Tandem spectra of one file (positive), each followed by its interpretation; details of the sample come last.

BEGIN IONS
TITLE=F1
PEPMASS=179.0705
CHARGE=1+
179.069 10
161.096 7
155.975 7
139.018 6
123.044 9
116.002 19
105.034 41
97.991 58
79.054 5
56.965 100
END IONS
Tentative composition C10H11O3+. This spectrum alone may not be enough to confirm it. Some main peaks are unassigned, so the spectrum may be mixed. Eluted at 167 s.

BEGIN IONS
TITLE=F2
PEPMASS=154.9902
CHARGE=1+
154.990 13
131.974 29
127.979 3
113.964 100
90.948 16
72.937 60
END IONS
Reads as inorganic or metal-containing ion. Eluted at 162 s.

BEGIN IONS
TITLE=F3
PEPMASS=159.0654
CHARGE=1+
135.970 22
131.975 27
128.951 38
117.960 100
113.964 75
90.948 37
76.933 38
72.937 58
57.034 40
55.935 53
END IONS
Tentative composition C7H11O4+. This spectrum alone may not be enough to confirm it. Some main peaks are unassigned, so the spectrum may be mixed. Eluted at 176 s.

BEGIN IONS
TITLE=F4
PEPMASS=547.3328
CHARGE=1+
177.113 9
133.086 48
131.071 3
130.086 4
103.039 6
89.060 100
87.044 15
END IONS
Likely dodecaethylene glycol, OCCOCCOCCOCCOCCOCCOCCOCCOCCOCCOCCOCCO (C24H50O13, [M+H]+). Eluted at 178 s.
Peaks:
- m/z 87.044 C4H7O2+
- m/z 89.060 C4H9O2+ from *CCOCCO
- m/z 103.039 C4H7O3+
- m/z 133.086 C6H13O3+ from *CCOCCOCCO
- m/z 177.113 C8H17O4+ from *CCOCCOCCOCCO
Ranked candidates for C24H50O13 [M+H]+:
- 0.84 dodecaethylene glycol, OCCOCCOCCOCCOCCOCCOCCOCCOCCOCCOCCOCCO
- 0.16 not listed

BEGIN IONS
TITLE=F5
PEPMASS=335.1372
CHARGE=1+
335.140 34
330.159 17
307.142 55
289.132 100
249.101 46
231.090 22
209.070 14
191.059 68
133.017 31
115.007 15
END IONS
Reads as metal adduct ion. Eluted at 178 s.

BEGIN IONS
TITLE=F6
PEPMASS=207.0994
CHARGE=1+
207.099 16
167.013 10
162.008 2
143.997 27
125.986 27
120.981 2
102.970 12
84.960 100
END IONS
Tentative composition C10H16NaO3+. Another ion of the same compound would help confirm this. Some main peaks are unassigned, so the spectrum may be mixed. Eluted at 176 s.

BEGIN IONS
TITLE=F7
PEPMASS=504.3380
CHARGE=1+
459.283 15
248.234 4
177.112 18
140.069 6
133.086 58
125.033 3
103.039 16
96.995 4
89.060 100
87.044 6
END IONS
[M+NH4]+ of C22H46O11; best candidate, uncertain: CCOCCOCCOCCOCCOCCOCCOCCOCCOCCOCCO. Eluted at 166 s.
Peaks:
- m/z 87.044 C4H7O2+
- m/z 89.060 C4H9O2+
- m/z 103.039 C4H7O3+
- m/z 133.086 C6H13O3+
- m/z 177.112 C8H17O4+
Ranked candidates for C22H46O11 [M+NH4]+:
- 0.62 CCOCCOCCOCCOCCOCCOCCOCCOCCOCCOCCO
- 0.03 OCCOCCOCCOCCOCCCCOCCOCCOCCOCCOCCO
- 0.35 not listed

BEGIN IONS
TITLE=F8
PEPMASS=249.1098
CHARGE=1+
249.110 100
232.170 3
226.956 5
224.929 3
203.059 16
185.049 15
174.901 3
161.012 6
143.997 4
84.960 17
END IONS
Tentative composition C12H18NaO4+. Another ion of the same compound would help confirm this. Eluted at 169 s.

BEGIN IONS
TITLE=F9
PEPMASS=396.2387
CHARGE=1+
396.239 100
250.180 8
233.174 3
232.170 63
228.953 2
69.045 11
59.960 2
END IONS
Losses from the precursor: C6H10O4 to 250.180. By mass alone: 69.045 C3H5N2+. Tentative formulas, best first: C22H30N5O2+ (score 0.23, explains 76%). Eluted at 177 s.

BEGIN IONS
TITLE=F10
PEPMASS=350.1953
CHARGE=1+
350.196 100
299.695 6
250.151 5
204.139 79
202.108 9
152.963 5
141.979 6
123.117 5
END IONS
Losses from the precursor: C6H10O4 to 204.139. By mass alone: 123.117 C9H15+. Tentative formulas, best first: C19H28NO5+ (score 0.45, explains 60%). Eluted at 175 s.

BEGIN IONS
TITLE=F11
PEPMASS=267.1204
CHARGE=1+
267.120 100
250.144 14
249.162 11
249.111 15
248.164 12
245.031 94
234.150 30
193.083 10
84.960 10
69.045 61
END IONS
Losses from the precursor: H2O to 249.111. By mass alone: 69.045 C3H5N2+. Eluted at 163 s.

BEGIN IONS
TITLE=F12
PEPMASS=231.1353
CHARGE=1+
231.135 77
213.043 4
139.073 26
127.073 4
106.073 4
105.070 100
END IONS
[M+H]+ of C11H14N6; best candidate, uncertain: 2-N-[(2-methylphenyl)methyl]-1,3,5-triazine-2,4,6-triamine, Cc1ccccc1CNc1nc(N)nc(N)n1. Class: Benzene and substituted derivatives. Eluted at 162 s.
Ranked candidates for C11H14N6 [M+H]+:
- 0.51 2-N-[(2-methylphenyl)methyl]-1,3,5-triazine-2,4,6-triamine, Cc1ccccc1CNc1nc(N)nc(N)n1
- 0.04 2-N-[(4-methylphenyl)methyl]-1,3,5-triazine-2,4,6-triamine, Cc1ccc(CNc2nc(N)nc(N)n2)cc1
- 0.45 not listed

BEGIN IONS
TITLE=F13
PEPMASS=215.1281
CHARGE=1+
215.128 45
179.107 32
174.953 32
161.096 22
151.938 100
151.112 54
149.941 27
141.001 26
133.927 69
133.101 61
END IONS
Tentative composition C11H19O4+. Some main peaks are unassigned, so the spectrum may be mixed. Eluted at 170 s.

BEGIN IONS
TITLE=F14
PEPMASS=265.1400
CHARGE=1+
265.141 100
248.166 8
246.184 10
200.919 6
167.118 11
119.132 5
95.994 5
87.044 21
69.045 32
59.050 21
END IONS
Tentative composition C13H22NaO4+. A better scan would help confirm this. Eluted at 177 s.

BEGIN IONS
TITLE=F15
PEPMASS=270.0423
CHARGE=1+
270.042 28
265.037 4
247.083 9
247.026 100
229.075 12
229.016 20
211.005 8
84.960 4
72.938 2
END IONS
Reads as metal adduct ion. Eluted at 164 s.

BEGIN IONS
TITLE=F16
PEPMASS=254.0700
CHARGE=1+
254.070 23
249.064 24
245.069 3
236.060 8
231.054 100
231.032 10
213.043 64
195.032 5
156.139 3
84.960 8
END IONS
Reads as metal adduct ion. Eluted at 164 s.

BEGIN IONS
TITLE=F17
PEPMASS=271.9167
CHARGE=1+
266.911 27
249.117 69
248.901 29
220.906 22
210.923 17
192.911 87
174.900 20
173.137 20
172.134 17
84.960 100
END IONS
Tentative composition C5HCl2N5NaOS+. Eluted at 171 s.

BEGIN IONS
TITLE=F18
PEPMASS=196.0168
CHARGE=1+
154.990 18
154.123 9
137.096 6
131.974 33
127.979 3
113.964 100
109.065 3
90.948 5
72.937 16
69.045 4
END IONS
Reads as inorganic or metal-containing ion. Eluted at 169 s.

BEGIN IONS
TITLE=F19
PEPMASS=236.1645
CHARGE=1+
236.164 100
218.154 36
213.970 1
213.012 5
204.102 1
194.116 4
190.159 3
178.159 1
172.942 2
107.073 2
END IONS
Tentative composition C14H22NO2+. A better scan would help confirm this. Eluted at 161 s.
Peaks:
- m/z 190.159 C13H20N+
- m/z 218.154 C14H20NO+
- m/z 236.164 C14H22NO2+ (precursor)

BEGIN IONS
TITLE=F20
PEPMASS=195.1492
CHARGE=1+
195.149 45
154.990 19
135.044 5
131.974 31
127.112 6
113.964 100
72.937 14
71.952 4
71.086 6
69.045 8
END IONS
Tentative composition C11H19N2O+. Some main peaks are unassigned, so the spectrum may be mixed. Eluted at 168 s.

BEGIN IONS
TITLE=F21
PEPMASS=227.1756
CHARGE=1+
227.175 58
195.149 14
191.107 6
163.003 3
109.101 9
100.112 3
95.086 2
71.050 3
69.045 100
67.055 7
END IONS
Ion C12H23N2O2+, likely [M+H]+ of C12H22N2O2; structure open. Eluted at 165 s.
Peaks:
- m/z 67.055 C5H7+
- m/z 69.045 C3H5N2+
- m/z 109.101 C8H13+
- m/z 195.149 C11H19N2O+
- m/z 227.175 C12H23N2O2+ (precursor)

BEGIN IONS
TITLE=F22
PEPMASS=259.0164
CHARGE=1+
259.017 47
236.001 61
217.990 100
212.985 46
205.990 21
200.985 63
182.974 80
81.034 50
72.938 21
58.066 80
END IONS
Reads as inorganic or metal-containing ion. Eluted at 179 s.

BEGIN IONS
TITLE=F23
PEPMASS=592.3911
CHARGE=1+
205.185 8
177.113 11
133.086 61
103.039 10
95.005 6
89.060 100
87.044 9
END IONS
Ion C26H58NO13+, likely [M+NH4]+ of C26H54O13; structure open. Eluted at 178 s.
Peaks:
- m/z 87.044 C4H7O2+
- m/z 89.060 C4H9O2+
- m/z 103.039 C4H7O3+
- m/z 133.086 C6H13O3+
- m/z 177.113 C8H17O4+
Ranked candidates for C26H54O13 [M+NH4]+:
- 0.16 CCOCCOCCOCCOCCOCCOCCOCCOCCOCCOCCOCCOCCO
- 0.09 OCCOCCOCCOCCOCCOCCCCOCCOCCOCCOCCOCCOCCO
- 0.75 not listed

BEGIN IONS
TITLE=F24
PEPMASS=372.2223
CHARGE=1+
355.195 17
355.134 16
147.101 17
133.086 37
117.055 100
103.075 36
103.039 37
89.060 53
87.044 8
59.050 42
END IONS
Likely COC(=O)COCCOCCOCCOCCOCCOCCO (C15H30O9, [M+NH4]+). Eluted at 163 s.
Peaks:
- m/z 59.050 C3H7O+
- m/z 87.044 C4H7O2+
- m/z 89.060 C4H9O2+ from *CCOCCO
- m/z 103.039 C4H7O3+
- m/z 103.075 C5H11O2+
- m/z 117.055 C5H9O3+
- m/z 133.086 C6H13O3+ from *CCOCCOCCO
- m/z 147.101 C7H15O3+
- m/z 355.195 C15H31O9+
Ranked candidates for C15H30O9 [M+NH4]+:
- 0.71 COC(=O)COCCOCCOCCOCCOCCOCCO
- 0.05 O=C(O)CCOCCOCCOCCOCCOCCOCCO
- 0.24 not listed

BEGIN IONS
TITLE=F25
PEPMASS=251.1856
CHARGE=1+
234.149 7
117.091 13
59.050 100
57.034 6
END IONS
[M+H]+ of C12H26O5; best candidate, uncertain: Tetrapropylene glycol, CC(O)COC(C)COC(C)COC(C)CO. Eluted at 176 s.
Peaks:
- m/z 57.034 C3H5O+
- m/z 59.050 C3H7O+
- m/z 117.091 C6H13O2+
Ranked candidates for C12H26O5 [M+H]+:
- 0.53 Tetrapropylene glycol, CC(O)COC(C)COC(C)COC(C)CO
- 0.07 CC(O)COCC(C)OC(C)COCC(C)O
- 0.06 1-[2-[2-(2-hydroxypropoxy)propoxy]propoxy]propan-2-ol, CC(O)COCC(C)OCC(C)OCC(C)O
- 0.04 3-[3-[3-(3-hydroxypropoxy)propoxy]propoxy]propan-1-ol, OCCCOCCCOCCCOCCCO
- 0.30 not listed

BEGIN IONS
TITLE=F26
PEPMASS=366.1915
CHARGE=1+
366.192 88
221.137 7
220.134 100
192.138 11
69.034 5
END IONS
Tentative composition C19H28NO6+. A better scan would help confirm this. Eluted at 179 s.
Peaks:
- m/z 69.034 C4H5O+
- m/z 192.138 C12H18NO+
- m/z 220.134 C13H18NO2+
- m/z 366.192 C19H28NO6+ (precursor)

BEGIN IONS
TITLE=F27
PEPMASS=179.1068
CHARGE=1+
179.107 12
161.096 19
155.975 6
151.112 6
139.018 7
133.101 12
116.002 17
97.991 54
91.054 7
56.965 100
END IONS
Ion formula C11H15O2+; adduct and structure open. A better scan would help confirm this. Some main peaks are unassigned, so the spectrum may be mixed. Eluted at 169 s.

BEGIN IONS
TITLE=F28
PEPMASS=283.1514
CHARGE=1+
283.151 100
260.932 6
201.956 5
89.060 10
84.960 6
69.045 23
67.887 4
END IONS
Tentative composition C13H24NaO5+. Another ion of the same compound would help confirm this. Eluted at 162 s.

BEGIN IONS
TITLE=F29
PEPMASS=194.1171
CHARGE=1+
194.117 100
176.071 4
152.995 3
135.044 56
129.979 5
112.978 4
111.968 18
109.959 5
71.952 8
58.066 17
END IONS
Ion C11H16NO2+, likely [M]+ of C11H16NO2; structure open. Eluted at 163 s.
Peaks:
- m/z 58.066 C3H8N+
- m/z 135.044 C8H7O2+
- m/z 194.117 C11H16NO2+ (precursor)
Ranked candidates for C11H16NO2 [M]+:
- 0.48 (4-carboxyphenyl)methyl-trimethylazanium, C[N+](C)(C)Cc1ccc(C(=O)O)cc1
- 0.03 (3-carboxyphenyl)methyl-trimethylazanium, C[N+](C)(C)Cc1cccc(C(=O)O)c1
- 0.49 not listed

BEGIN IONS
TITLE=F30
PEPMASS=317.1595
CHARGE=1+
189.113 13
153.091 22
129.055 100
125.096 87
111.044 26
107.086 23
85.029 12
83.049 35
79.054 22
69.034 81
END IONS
Tentative composition C15H25O7+. Eluted at 179 s.
Peaks:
- m/z 69.034 C4H5O+
- m/z 79.054 C6H7+
- m/z 83.049 C5H7O+
- m/z 85.029 C4H5O2+
- m/z 107.086 C8H11+
- m/z 111.044 C6H7O2+
- m/z 125.096 C8H13O+
- m/z 129.055 C6H9O3+
- m/z 153.091 C9H13O2+
- m/z 189.113 C9H17O4+

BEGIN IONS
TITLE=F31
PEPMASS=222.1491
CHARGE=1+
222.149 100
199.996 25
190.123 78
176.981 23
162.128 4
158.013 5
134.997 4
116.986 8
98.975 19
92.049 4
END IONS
Tentative composition C13H20NO2+. A better scan would help confirm this. Eluted at 180 s.
Peaks:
- m/z 92.049 C6H6N+
- m/z 162.128 C11H16N+
- m/z 190.123 C12H16NO+
- m/z 222.149 C13H20NO2+ (precursor)

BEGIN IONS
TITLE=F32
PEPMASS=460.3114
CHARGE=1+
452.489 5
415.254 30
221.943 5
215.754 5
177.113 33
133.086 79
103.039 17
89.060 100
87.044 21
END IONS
[M+NH4]+ of C20H42O10; best candidate, uncertain: PEG-10EO, CCOCCOCCOCCOCCOCCOCCOCCOCCOCCO. Eluted at 159 s.
Peaks:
- m/z 87.044 C4H7O2+
- m/z 89.060 C4H9O2+
- m/z 103.039 C4H7O3+
- m/z 133.086 C6H13O3+
- m/z 177.113 C8H17O4+
- m/z 415.254 C18H39O10+
Ranked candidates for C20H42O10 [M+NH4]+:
- 0.53 PEG-10EO, CCOCCOCCOCCOCCOCCOCCOCCOCCOCCO
- 0.47 not listed

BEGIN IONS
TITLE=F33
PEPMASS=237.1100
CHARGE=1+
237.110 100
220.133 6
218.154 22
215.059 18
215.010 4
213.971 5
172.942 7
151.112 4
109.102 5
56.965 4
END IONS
Tentative composition C11H18NaO4+. Another ion of the same compound would help confirm this. Eluted at 165 s.

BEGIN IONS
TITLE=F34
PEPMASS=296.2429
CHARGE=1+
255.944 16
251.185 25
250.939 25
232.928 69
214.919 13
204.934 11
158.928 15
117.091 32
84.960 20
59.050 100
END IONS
Ion C14H34NO5+, likely [M+NH4]+ of C14H30O5; structure open. Some main peaks are unassigned, so the spectrum may be mixed. Eluted at 177 s.

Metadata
MS platform: Q Exactive
Method: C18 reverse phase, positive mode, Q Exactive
Run type: blank
Title: ONR Primary - plasma
